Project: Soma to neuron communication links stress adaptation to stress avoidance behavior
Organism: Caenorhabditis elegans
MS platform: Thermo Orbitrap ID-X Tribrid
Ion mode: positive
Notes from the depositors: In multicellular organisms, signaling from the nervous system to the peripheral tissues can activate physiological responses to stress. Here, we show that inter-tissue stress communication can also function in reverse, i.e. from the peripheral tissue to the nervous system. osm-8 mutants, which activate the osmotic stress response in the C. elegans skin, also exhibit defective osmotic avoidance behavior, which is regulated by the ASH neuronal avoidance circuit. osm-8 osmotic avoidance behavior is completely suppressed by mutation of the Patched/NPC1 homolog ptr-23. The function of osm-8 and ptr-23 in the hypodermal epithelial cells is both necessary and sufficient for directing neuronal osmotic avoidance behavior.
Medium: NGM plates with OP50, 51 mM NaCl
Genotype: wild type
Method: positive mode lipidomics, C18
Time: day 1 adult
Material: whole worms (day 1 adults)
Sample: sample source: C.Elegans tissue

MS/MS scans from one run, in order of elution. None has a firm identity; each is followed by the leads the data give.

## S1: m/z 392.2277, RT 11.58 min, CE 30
57.0697:16[C4H9+] 71.0853:13[C5H11+] 136.9970:10 138.9938:10 149.0227:100[C8H5O3+] 150.0270:47 167.0339:12[C8H7O4+] 262.0073:10 266.2113:10[C16H28NO2+]
Ion formula probably C18H34NO8+. Another ion of the same compound would help confirm this. The spectrum may be mixed.

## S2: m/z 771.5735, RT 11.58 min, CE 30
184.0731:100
C43H81NO8P+; most likely C43H80NO8P as [M+H]+. No structure assigned. What was isolated is the M+1 isotope of that ion.

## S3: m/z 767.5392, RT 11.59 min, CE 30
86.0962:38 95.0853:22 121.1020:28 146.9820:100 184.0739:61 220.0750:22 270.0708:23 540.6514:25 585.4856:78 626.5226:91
Ion formula probably C43H77NO8P+. What was isolated is the M+1 isotope of that ion.

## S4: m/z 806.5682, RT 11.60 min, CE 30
86.0964:23[C5H12N+] 95.0856:18[C7H11+] 106.1006:6 107.0853:10[C8H11+] 109.1011:12[C8H13+] 119.0851:10[C9H11+] 121.1013:8[C9H13+] 131.0857:12[C10H11+] 133.1015:7[C10H13+] 135.1170:10[C10H15+] 146.9814:63[C2H5NaO4P+] 147.8459:6 170.0572:45 184.0731:100 353.3058:46 601.5214:20[C42H67NO+•] 623.5013:53 637.5184:73[C42H69O4+] 638.5291:6 747.4936:22[C41H73NaO8P+] 806.5682:20[C44H82NNaO8P+ precursor]
Ion formula probably C44H82NNaO8P+. A better scan would help confirm this.

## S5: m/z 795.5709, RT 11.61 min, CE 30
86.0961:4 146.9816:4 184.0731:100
[M+H]+ of C45H80NO8P; a weak lead is PE-NMe2(18:3(6Z,9Z,12Z)/20:2(11Z,14Z)), CCCCCC=CCC=CCC=CCCCCC(=O)OCC(COP(=O)(O)OCCN(C)C)OC(=O)CCCCCCCCCC=CCC=CCCCCC or something close to it. Likely class: Glycerophospholipids. What was isolated is the M+1 isotope of that ion.

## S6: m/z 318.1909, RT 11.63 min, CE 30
57.0335:84[C3H5O+] 97.0646:100[C6H9O+] 99.0440:95[C5H7O2+] 115.0748:85[C6H11O2+] 310.3723:88
Ion formula probably C15H28NO6+.

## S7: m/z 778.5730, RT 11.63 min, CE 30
86.0965:4[C5H12N+] 184.0731:100[C5H15NO4P+] 353.3074:5 637.5213:7
Ion formula probably C45H81NO7P+.

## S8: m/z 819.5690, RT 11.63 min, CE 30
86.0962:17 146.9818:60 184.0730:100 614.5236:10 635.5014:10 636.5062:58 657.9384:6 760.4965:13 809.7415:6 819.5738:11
Ion formula probably C45H82NNaO8P+. What was isolated is the M+1 isotope of that ion.

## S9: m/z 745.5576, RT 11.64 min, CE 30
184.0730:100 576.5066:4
[M+H]+ of C41H78NO8P; a weak lead is CCCCCCC=CCCCCCCCC(=O)OCC(COP(=O)(O)OCCN(C)C)OC(=O)CCCCCCCCC=CCCCCCCC or something close to it. Likely class: Glycerophospholipids. What was isolated is the M+1 isotope of that ion.

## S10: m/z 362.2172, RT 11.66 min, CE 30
87.0966:88 97.0648:95[C6H9O+] 105.9888:94 327.1676:100
Ion formula probably C17H32NO7+. A better scan would help confirm this.
Ranked candidates for C17H28O7 [M+NH4]+: 0.15 [6-oxo-6-(2-prop-2-enoyloxyethoxy)hexyl] 6-hydroxyhexanoate, C=CC(=O)OCCOC(=O)CCCCCOC(=O)CCCCCO | 0.85 not listed

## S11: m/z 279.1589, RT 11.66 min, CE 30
50.0146:10[C4H2+•] 74.0553:12 149.0229:100[C8H5O3+]
C16H23O4+; most likely C16H22O4 as [M+H]+. No structure assigned.
Ranked candidates for C16H22O4 [M+H]+: 0.30 Dibutyl phthalate, CCCCOC(=O)c1ccccc1C(=O)OCCCC | 0.03 Octyl hydrogen phthalate, CCCCCCCCOC(=O)c1ccccc1C(=O)O | 0.03 Diisobutyl phthalate, CC(C)COC(=O)c1ccccc1C(=O)OCC(C)C | 0.64 not listed

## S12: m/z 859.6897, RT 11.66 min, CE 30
143.8677:14 184.0731:100[C5H15NO4P+] 195.1058:15 495.7474:16 583.4806:17[C30H68N2O6P+]
C48H96N2O8P+; most likely C48H92NO8P as [M+NH4]+. No structure assigned.

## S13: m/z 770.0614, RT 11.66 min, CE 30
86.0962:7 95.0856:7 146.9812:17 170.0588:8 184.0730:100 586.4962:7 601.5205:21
Small ions: 95.0856 C7H11+, 86.0962 C5H12N+. The spectrum may be mixed.

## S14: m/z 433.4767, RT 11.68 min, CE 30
55.0541:11[C4H7+] 57.0698:70[C4H9+] 69.0697:46[C5H9+] 71.0855:50[C5H11+] 72.0899:6 83.0853:60[C6H11+] 85.1009:38[C6H13+] 97.1009:100[C7H13+] 99.1170:7[C7H15+] 109.1011:5[C8H13+] 111.1167:65[C8H15+] 113.0590:6 125.1324:22[C9H17+] 139.1486:5[C10H19+] 365.4000:6
Ion formula probably C31H61+. A better scan would help confirm this.

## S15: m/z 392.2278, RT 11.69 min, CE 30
71.0852:14[C5H11+] 88.1120:17 97.0638:9[C6H9O+] 149.0229:100[C8H5O3+] 150.0262:46 167.0338:14[C8H7O4+]
[M+NH4]+ of C18H30O8; a weak lead is CCC=CCC1C(CC(=O)O)CCC1OC1OC(CO)C(O)C(O)C1O or something close to it. The call may need more than this one scan. The spectrum may be mixed.
Ranked candidates for C18H30O8 [M+NH4]+: 0.27 CCC=CCC1C(CC(=O)O)CCC1OC1OC(CO)C(O)C(O)C1O | 0.04 CCC=CCC1CCC(OC2OC(CO)C(O)C(O)C2O)C1CC(=O)O | 0.69 not listed

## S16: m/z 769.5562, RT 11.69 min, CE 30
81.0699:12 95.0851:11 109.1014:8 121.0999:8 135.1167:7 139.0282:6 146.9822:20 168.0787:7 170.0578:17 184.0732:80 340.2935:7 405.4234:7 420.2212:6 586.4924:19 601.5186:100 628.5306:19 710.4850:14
Ion formula probably C41H80NNaO8P+. Likely class: Glycerophospholipids. What was isolated is the M+1 isotope of that ion.
